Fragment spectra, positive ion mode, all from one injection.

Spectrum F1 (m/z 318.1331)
strong (>30%): 300.1222 [C17H18NO4+] 318.1336 [C17H20NO5+ (precursor)]
medium (5-30%): 144.1071
weak (<5%): 60.0829
C17H20NO5+; most likely C17H19NO5 as [M+H]+. No structure assigned. RT = 52 s

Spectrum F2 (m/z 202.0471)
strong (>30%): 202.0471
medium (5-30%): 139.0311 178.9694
Tentative composition C9H9NNaO3+. This ion alone may not settle the call. RT = 81 s

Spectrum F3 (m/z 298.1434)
strong (>30%): 148.0755 [C9H10NO+]
medium (5-30%): 72.9025 127.1107 [C8H15O+] 134.8196 190.9184 253.7321 261.7156 298.1439 [C18H20NO3+ (precursor)]
C18H20NO3+; most likely C18H19NO3 as [M+H]+. No structure assigned. RT = 104 s.
Candidates for C18H19NO3 [M+H]+, with the chance of each: 0.10 COc1c(O)ccc2c1CN1CCc3ccc(O)cc3C1C2 | 0.90 not listed

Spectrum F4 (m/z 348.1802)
strong (>30%): 330.1696 [C19H24NO4+] 348.1801 [C19H26NO5+ (precursor)]
medium (5-30%): 298.1437 [C18H20NO3+] 312.1586 [C19H22NO3+] 330.1304 331.1743
weak (<5%): 70.0401 78.0445 167.0093 269.0265
Tentative composition C19H26NO5+. RT = 120 s.
Candidates for C19H25NO5 [M+H]+, with the chance of each: 0.10 COc1cc2c3c(c1OC)C1=CCC(O)CC(O)C(O1)C3N(C)CC2 | 0.90 not listed

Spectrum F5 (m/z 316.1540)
strong (>30%): 298.1438 [C18H20NO3+] 316.1543 [C18H22NO4+ (precursor)]
medium (5-30%): 83.0255 91.0660 102.0911 [C5H12NO+] 137.0595 [C8H9O2+] 175.0750 [C11H11O2+] 178.0857 [C10H12NO2+] 250.8975
Tentatively Norprotosinomenine, COc1ccc(CC2NCCc3cc(O)c(OC)cc32)cc1O or a related isomer (C18H21NO4, [M+H]+). RT = 145 s.
Candidates for C18H21NO4 [M+H]+, with the chance of each: 0.26 Norreticuline, COc1ccc(CC2NCCc3cc(OC)c(O)cc32)cc1O | 0.05 Norprotosinomenine, COc1ccc(CC2NCCc3cc(O)c(OC)cc32)cc1O | 0.05 nororientaline, COc1cc(CC2NCCc3cc(OC)c(O)cc32)ccc1O | 0.64 not listed

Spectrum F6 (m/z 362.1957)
strong (>30%): 100.0755 [C5H10NO+] 101.0597 [C5H9O2+] 140.0706 [C7H10NO2+] 266.1755 [C15H24NO3+] 302.1961 308.1853 [C17H26NO4+]
medium (5-30%): 55.0547 [C4H7+] 112.0756 [C6H10NO+] 118.0863 [C5H12NO2+] 126.0909 [C7H12NO+] 149.0959 [C10H13O+] 152.0704 [C8H10NO2+] 163.1112 [C11H15O+] 166.1224 [C10H16NO+] 182.1539 [C11H20NO+] 184.1327 [C10H18NO2+] 188.0916 [C8H14NO4+] 226.1441 [C12H20NO3+] 238.1798 [C14H24NO2+] 284.1857 290.1738 300.2172 303.2000 326.1954 330.1706 [C19H24NO4+] 344.2078
weak (<5%): 67.0545 82.0654 83.0492 [C5H7O+] 84.0812 [C5H10N+] 95.0854 [C7H11+] 173.0967 191.1056 220.9820 263.1678 285.1866
C20H28NO5+; most likely C20H27NO5 as [M+H]+. No structure assigned. RT = 157 s

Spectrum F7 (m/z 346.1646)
strong (>30%): 296.1273 [C18H18NO3+] 328.1542 [C19H22NO4+] 346.1643 [C19H24NO5+ (precursor)]
medium (5-30%): 187.1439 297.1308 329.1551
weak (<5%): 121.0071 123.0423 160.0967 [C7H14NO3+] 247.1976 250.0639 314.1400
C19H24NO5+; most likely C19H23NO5 as [M+H]+. No structure assigned. RT = 160 s.
Candidates for C19H23NO5 [M+H]+, with the chance of each: 0.41 Semorphone, COCCN1CCC23c4c5ccc(O)c4OC2C(=O)CCC3(O)C1C5 | 0.05 prostephabyssine, COC1=CCC23CCN(C)C24CC(OC14O)c1ccc(OC)c(O)c13 | 0.54 not listed

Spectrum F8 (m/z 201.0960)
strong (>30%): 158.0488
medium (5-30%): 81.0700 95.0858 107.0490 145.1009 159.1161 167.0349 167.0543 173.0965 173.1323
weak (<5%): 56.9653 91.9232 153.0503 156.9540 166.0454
Fragments with one fitting formula: 95.0858 C7H11+, 81.0700 C6H9+. RT = 225 s

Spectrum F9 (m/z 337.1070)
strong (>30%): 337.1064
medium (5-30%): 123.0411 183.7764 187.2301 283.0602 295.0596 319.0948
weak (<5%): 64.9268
C20H17O5+; most likely C20H16O5 as [M+H]+. No structure assigned. RT = 290 s

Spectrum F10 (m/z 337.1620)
strong (>30%): 55.0547 [C4H7+] 57.0703 [C4H9+] 69.0702 [C5H9+] 71.0859 [C5H11+] 81.0700 [C6H9+] 83.0856 [C6H11+] 85.1012 [C6H13+] 95.0856 [C7H11+] 97.1010 [C7H13+] 109.1014 [C8H13+] 111.1168 [C8H15+] 121.1013 [C9H13+] 135.1169 [C10H15+] 149.1323 [C11H17+] 209.0779 [C9H14NaO4+] 303.3036 321.3154
medium (5-30%): 67.0546 [C5H7+] 79.0545 [C6H7+] 86.0601 93.0697 [C7H9+] 97.0648 [C6H9O+] 100.0755 107.0854 [C8H11+] 111.0805 [C7H11O+] 114.0914 123.0415 [C5H8NaO2+] 123.1167 [C9H15+] 125.0962 [C8H13O+] 125.1322 [C9H17+] 128.1070 137.0573 [C6H10NaO2+] 137.1320 [C10H17+] 139.1119 [C9H15O+] 304.3089 322.3185
Tentative composition C16H26NaO6+. This spectrum alone may not be enough to confirm it. RT = 541 s

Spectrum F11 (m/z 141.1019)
strong (>30%): 74.0966 [C4H12N+] 99.0916 [C5H11N2+] 141.1022 [C7H13N2O+ (precursor)]
medium (5-30%): 55.0546 [C4H7+] 58.0656 [C3H8N+] 59.0607 [C2H7N2+] 60.0449 [C2H6NO+] 69.0450 [C3H5N2+] 75.1000 82.0653 [C5H8N+] 83.0491 [C5H7O+] 83.0607 [C4H7N2+] 98.0711 100.1120 113.1073 [C6H13N2+] 114.0887
weak (<5%): 56.0498 64.9419 71.0607 [C3H7N2+] 73.0652 73.0763 83.0856 96.0807 99.0659 100.0759 100.9217 114.9481 118.9667 123.0902
C7H13N2O+; most likely C7H12N2O as [M+H]+. No structure assigned. RT = 710 s

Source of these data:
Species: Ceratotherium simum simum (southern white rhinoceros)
Instrument: Q Exactive
Sample: setting: zoo; method: C18 reverse phase, positive ESI, Q Exactive; latitude and longitude as deposited: 32.88 N, 117.23 W; sex: female; extract: methanol-water (1:1); health: healthy; material: feces
Study: SD Zoo - Rhino fecal samples 2019
